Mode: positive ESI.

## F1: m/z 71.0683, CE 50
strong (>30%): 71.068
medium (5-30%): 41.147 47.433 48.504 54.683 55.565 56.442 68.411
Composition C4H8N+; not identified further. What was isolated is the M+1 isotope of that ion. RT 675 s.

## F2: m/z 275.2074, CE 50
strong (>30%): 84.081 [C5H10N+ (C7H17N3O3 lost)] 228.409
medium (5-30%): 54.805 63.535 98.097 [C6H12N+ (C6H15N3O3 lost)] 101.504 138.543 167.302
Ion C12H27N4O3+, likely [M+H]+ of C12H26N4O3; structure open. Confidence 0.80. RT 679 s.

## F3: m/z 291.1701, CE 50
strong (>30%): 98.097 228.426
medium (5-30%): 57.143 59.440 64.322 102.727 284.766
Composition C16H23N2O3+; not identified further. This scan alone may not settle the call. Much of the strong signal is not assigned to this ion. RT 679 s.

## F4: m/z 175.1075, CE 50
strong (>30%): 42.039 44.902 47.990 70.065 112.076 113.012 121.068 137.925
Tentative composition C7H15N2O3+. Much of the strong signal is not assigned to this ion. RT 679 s.

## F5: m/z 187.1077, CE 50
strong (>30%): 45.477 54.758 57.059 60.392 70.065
Tentative composition C8H15N2O3+. This scan alone may not settle the call. Much of the strong signal is not assigned to this ion. RT 676 s.

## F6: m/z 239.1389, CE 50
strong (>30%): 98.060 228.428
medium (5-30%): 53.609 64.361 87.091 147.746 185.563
Composition C12H19N2O3+; not identified further. This scan alone may not settle the call. Much of the strong signal is not assigned to this ion. RT 676 s.

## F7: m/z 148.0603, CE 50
strong (>30%): 84.045 [C4H6NO+ (CH2O2 + H2O lost)] 124.695
medium (5-30%): 53.520
[M+H]+ of C5H9NO4, probably glutamic acid, NC(CCC(=O)O)C(=O)O. This scan alone may not settle the call. Confidence 0.87. RT 676 s.
Chance of each structure for C5H9NO4 [M+H]+: glutamic acid, NC(CCC(=O)O)C(=O)O (0.87); something else (0.13)

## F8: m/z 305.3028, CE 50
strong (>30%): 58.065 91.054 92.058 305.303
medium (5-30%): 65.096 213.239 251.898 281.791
Benzododecinium, CCCCCCCCCCCC[N+](C)(C)Cc1ccccc1 or a close isomer (C21H38N, [M]+). What was isolated is the M+1 isotope of that ion. Confidence 0.90. RT 680 s.

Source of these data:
Organism or sample type: Escherichia coli
Instrument: Thermo Orbitrap Exploris 240
Dose: 4x MIC
Material: culture supernatant
Time: 4 h
Strain: clinical isolate
Data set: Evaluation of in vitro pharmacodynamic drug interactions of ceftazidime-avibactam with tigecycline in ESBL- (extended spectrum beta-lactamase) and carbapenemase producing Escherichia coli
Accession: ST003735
